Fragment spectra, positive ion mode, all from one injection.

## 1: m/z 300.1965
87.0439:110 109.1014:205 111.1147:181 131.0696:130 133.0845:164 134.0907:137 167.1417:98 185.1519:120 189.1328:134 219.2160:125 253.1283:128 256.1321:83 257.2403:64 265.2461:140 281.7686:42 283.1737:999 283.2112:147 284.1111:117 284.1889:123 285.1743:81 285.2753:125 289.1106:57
Tentative composition C19H26NO2+. This scan alone may not settle the call. Much of the strong signal is not assigned to this ion. RT = 114 s

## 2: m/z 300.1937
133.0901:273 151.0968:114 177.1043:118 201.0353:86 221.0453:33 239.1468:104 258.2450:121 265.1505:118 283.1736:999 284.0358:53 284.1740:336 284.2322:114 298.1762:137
Tentative composition C19H26NO2+. This scan alone may not settle the call. Much of the strong signal is not assigned to this ion. RT = 115 s

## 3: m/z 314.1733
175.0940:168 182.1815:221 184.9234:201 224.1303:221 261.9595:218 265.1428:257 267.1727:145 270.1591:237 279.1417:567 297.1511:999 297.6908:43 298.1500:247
Tentative composition C19H24NO3+. This scan alone may not settle the call. RT = 116 s

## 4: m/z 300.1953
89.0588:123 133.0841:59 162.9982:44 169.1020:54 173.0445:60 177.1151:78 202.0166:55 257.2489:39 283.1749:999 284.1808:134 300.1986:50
Tentative composition C19H26NO2+. This scan alone may not settle the call. Much of the strong signal is not assigned to this ion. RT = 117 s

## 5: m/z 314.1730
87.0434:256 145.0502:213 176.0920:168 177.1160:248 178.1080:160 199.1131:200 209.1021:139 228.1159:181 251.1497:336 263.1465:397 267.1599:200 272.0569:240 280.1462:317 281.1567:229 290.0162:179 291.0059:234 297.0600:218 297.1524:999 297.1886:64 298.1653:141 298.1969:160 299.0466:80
Tentative composition C19H24NO3+. This scan alone may not settle the call. Much of the strong signal is not assigned to this ion. RT = 117 s

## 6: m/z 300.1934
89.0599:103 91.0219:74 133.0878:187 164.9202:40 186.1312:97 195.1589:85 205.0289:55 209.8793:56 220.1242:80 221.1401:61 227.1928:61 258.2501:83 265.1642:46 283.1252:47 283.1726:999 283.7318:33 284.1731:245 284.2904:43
Tentative composition C19H26NO2+. Much of the strong signal is not assigned to this ion. RT = 118 s

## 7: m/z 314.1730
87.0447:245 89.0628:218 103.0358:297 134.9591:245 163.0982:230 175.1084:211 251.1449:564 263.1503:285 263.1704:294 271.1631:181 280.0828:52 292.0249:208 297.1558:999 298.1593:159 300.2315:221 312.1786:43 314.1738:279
Tentative composition C19H24NO3+. This scan alone may not settle the call. Much of the strong signal is not assigned to this ion. RT = 119 s

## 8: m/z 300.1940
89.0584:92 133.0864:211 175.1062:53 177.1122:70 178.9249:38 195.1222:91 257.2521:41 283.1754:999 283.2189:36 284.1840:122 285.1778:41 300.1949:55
Tentative composition C19H26NO2+. Much of the strong signal is not assigned to this ion. RT = 120 s

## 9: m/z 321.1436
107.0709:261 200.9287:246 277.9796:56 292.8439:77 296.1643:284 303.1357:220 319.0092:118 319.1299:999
Tentative composition C19H22NaO3+. This ion alone may not settle the call. RT = 124 s

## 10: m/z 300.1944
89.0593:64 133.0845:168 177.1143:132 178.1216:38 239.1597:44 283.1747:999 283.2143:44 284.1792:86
Tentative composition C19H26NO2+. This scan alone may not settle the call. Much of the strong signal is not assigned to this ion. RT = 128 s

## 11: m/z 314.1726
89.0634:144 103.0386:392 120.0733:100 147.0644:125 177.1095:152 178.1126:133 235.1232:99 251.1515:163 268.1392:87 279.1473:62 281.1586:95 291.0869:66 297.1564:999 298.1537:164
The ion is C19H24NO3+. This scan alone may not settle the call. Much of the strong signal is not assigned to this ion. RT = 129 s

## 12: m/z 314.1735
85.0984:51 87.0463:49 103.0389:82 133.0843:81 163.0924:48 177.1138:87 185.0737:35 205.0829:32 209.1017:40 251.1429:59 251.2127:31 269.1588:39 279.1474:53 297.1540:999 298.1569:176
The ion is C19H24NO3+. Much of the strong signal is not assigned to this ion. RT = 131 s

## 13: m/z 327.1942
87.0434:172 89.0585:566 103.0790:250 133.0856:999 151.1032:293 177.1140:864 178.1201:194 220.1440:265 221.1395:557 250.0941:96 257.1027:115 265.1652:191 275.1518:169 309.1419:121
Low-mass fragments fit 89.0585 C4H9O2+, 87.0434 C4H7O2+. Commonly read as 89.0585 (polyethylene glycol unit), though other structures fit. RT = 134 s

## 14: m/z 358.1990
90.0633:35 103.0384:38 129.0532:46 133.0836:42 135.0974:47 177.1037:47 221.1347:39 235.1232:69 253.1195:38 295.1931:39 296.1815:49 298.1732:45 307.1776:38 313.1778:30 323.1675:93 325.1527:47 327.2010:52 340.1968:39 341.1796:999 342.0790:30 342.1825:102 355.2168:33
Tentative composition C21H28NO4+. This scan alone may not settle the call. Much of the strong signal is not assigned to this ion. RT = 135 s

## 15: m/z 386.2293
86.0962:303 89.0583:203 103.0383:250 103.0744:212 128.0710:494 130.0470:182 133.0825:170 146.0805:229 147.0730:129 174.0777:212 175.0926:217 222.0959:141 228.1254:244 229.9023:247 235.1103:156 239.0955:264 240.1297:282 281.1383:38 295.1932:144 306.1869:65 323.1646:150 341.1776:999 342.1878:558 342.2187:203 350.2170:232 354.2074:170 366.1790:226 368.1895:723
Low-mass fragments fit 146.0805 C6H12NO3+, 103.0383 C4H7O3+, 89.0583 C4H9O2+, 86.0962 C5H12N+. Commonly read as 89.0583 (polyethylene glycol unit), 86.0962 (leucine or isoleucine immonium), though other structures fit. RT = 136 s

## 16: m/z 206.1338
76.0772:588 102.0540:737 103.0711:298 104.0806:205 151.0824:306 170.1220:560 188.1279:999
Low-mass fragments fit 76.0772 C3H10NO+. RT = 137 s

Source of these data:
Source: Homo sapiens
Mass spectrometer: maXis
Preparation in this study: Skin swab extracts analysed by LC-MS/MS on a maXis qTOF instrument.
Material: skin swab extract
Title: skin swabs
